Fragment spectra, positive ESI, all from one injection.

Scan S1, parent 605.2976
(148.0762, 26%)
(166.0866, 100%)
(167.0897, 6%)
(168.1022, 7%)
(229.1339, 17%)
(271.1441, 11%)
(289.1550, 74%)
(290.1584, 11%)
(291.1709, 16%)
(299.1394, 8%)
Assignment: C33H41N4O7+; most likely C33H40N4O7 as [M+H]+. No structure assigned. Class: Tetrapyrroles and derivatives. Retention 247 s.
Peaks: 299.1394: C17H19N2O3+ | 291.1709: C16H23N2O3+ | 289.1550: C16H21N2O3+ | 271.1441: C16H19N2O2+ | 229.1339: C14H17N2O+ | 168.1022: C9H14NO2+ | 166.0866: C9H12NO2+ | 148.0762: C9H10NO+

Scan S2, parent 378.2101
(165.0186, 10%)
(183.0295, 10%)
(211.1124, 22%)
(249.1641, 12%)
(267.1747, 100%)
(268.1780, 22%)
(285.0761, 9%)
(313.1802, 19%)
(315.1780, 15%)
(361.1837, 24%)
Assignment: C21H32NO3S+; most likely C21H28O3S as [M+NH4]+. No structure assigned. Retention 254 s.
Peaks: 361.1837: C21H29O3S+ | 315.1780: C20H27OS+ | 313.1802: C20H25O3+ | 267.1747: C19H23O+ | 249.1641: C19H21+ | 211.1124: C15H15O+

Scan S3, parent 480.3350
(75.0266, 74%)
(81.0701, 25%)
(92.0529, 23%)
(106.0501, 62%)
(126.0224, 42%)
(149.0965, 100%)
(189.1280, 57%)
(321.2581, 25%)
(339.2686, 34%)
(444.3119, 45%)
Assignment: By mass alone: 149.0965 C10H13O+, 106.0501 C3H8NO3+, 81.0701 C6H9+. Formula candidates: C24H50NO6S+ (80% of fragment height). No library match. Retention 255 s.

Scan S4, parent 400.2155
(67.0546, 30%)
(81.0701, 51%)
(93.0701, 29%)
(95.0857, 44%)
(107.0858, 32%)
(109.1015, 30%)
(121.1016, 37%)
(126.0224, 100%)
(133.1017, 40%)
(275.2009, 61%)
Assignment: Formula candidates: C20H34NO5S+ (100% of fragment height). Assuming C20H34NO5S+: fragments: 275.2009 C18H27O2+, 133.1017 C10H13+, 126.0224 C2H8NO3S+, 121.1016 C9H13+, 109.1015 C8H13+, 107.0858 C8H11+, 95.0857 C7H11+, 93.0701 C7H9+, 81.0701 C6H9+, 67.0546 C5H7+. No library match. Retention 257 s.

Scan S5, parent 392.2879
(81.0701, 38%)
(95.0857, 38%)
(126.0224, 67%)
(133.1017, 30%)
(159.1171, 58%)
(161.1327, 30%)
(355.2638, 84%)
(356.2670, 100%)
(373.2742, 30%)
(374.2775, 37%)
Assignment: C24H39O4+; most likely C24H38O4 as [M+H]+. No structure assigned. Class: Steroids and steroid derivatives. The selected precursor is its M+1 isotope peak. Retention 258 s.

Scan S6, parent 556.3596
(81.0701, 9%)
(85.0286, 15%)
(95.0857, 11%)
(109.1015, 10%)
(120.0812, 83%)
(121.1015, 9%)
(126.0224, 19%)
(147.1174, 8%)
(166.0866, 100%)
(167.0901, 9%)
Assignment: By mass alone: 147.1174 C11H15+, 121.1015 C9H13+, 120.0812 C8H10N+, 109.1015 C8H13+, 95.0857 C7H11+, 85.0286 C4H5O2+, 81.0701 C6H9+. Commonly read as 120.0812 (phenylalanine immonium), though other structures fit. Formula: undetermined. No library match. Retention 260 s.

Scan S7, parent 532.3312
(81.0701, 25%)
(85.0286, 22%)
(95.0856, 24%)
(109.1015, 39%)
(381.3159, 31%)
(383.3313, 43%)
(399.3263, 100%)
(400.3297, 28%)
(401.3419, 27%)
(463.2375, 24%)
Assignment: By mass alone: 109.1015 C8H13+, 95.0856 C7H11+, 85.0286 C4H5O2+, 81.0701 C6H9+. Formula: undetermined. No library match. Retention 261 s.

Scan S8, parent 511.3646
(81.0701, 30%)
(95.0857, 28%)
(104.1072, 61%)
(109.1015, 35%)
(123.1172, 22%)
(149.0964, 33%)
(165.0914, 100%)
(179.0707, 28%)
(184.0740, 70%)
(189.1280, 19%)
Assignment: By mass alone: 149.0964 C10H13O+, 123.1172 C9H15+, 109.1015 C8H13+, 104.1072 C5H14NO+, 95.0857 C7H11+, 81.0701 C6H9+. Commonly read as 104.1072 (choline), though other structures fit. Formula: undetermined. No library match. Retention 261 s.

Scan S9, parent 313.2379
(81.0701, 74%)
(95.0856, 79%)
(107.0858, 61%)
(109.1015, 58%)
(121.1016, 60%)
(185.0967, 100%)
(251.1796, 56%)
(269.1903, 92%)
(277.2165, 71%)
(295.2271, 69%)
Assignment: The ion is C18H33O4+. Retention 265 s.
Peaks: 295.2271: C18H31O3+ | 277.2165: C18H29O2+ | 121.1016: C9H13+ | 109.1015: C8H13+ | 107.0858: C8H11+ | 95.0856: C7H11+ | 81.0701: C6H9+

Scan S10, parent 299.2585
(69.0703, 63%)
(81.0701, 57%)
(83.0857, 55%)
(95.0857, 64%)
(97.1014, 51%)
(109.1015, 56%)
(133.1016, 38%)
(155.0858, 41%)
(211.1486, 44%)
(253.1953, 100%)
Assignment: The ion is C18H35O3+. Retention 268 s.
Ranked candidates for C18H34O3 [M+H]+: FA 18:1+1O, CCCCCCCCC1OC1CCCCCCCC(=O)O, p=0.11 | 10-Oxooctadecanoic acid, CCCCCCCCC(=O)CCCCCCCCC(=O)O, p=0.04 | none of these, p=0.85
Peaks: 133.1016: C10H13+ | 109.1015: C8H13+ | 97.1014: C7H13+ | 95.0857: C7H11+ | 83.0857: C6H11+ | 81.0701: C6H9+ | 69.0703: C5H9+

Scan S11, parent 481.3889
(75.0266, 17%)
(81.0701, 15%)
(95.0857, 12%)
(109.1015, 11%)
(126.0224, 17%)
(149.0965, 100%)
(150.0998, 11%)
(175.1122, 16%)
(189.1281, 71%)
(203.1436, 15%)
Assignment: C29H53O5+; most likely C29H52O5 as [M+H]+. No structure assigned. This scan alone may not settle the call. Retention 269 s.
Peaks: 203.1436: C14H19O+ | 189.1281: C13H17O+ | 175.1122: C12H15O+ | 149.0965: C10H13O+ | 109.1015: C8H13+ | 95.0857: C7H11+ | 81.0701: C6H9+

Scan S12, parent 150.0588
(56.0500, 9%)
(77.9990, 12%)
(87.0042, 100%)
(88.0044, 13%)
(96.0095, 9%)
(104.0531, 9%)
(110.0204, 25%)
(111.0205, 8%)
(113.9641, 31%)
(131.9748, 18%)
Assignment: The ion is C5H12NO2S+. Some main peaks are unassigned, so the spectrum may be mixed. Retention 273 s.

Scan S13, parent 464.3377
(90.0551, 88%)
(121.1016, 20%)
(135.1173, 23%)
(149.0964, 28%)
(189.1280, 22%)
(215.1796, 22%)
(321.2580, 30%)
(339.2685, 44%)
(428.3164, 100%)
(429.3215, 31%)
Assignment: Likely Ala-DCA, CC(NC(=O)CCC(C)C1CCC2C3CCC4CC(O)CCC4(C)C3CC(O)C12C)C(=O)O or a close isomer (C27H45NO5, [M+H]+). Class: Steroids and steroid derivatives. Retention 274 s.
Peaks: 428.3164: C27H42NO3+ | 339.2685: C24H35O+ | 321.2580: C24H33+ | 215.1796: C16H23+ | 189.1280: C13H17O+ | 149.0964: C10H13O+ | 135.1173: C10H15+ | 121.1016: C9H13+ | 90.0551: C3H8NO2+

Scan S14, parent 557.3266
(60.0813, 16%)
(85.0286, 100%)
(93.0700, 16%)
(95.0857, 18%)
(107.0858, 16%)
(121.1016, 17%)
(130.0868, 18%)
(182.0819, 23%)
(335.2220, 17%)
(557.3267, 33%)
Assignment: By mass alone: 130.0868 C6H12NO2+, 121.1016 C9H13+, 107.0858 C8H11+, 95.0857 C7H11+, 93.0700 C7H9+, 85.0286 C4H5O2+, 60.0813 C3H10N+. Commonly read as 85.0286 (the acylcarnitine marker), though other structures fit. Formula candidates: C28H49N2O7S+ (100% of fragment height). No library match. Retention 276 s.

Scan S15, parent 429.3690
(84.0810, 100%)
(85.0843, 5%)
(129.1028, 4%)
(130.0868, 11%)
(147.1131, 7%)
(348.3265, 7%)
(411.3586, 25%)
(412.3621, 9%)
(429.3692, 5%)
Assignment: [M+H]+ of C24H48N2O4; a weak lead is 6-amino-2-(12-hydroxyoctadecanoylamino)hexanoic acid, CCCCCCC(O)CCCCCCCCCCC(=O)NC(CCCCN)C(=O)O or something close to it. Retention 278 s.
Ranked candidates for C24H48N2O4 [M+H]+: 6-amino-2-(12-hydroxyoctadecanoylamino)hexanoic acid, CCCCCCC(O)CCCCCCCCCCC(=O)NC(CCCCN)C(=O)O, p=0.26 | CCCCCCC(O)CCCCCCCCCCC(=O)NCCCCC(N)C(=O)O (in silico), p=0.03 | none of these, p=0.71
Peaks: 429.3692: precursor | 411.3586: C24H47N2O3+ | 348.3265: C23H42NO+ | 147.1131: C6H15N2O2+ | 130.0868: C6H12NO2+ | 129.1028: C6H13N2O+ | 84.0810: C5H10N+

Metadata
Species: Mus musculus
Mass spectrometer: Q Exactive
This injection: material: feces
Dataset: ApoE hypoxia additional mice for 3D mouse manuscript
Keywords: bile acids, murine
Repository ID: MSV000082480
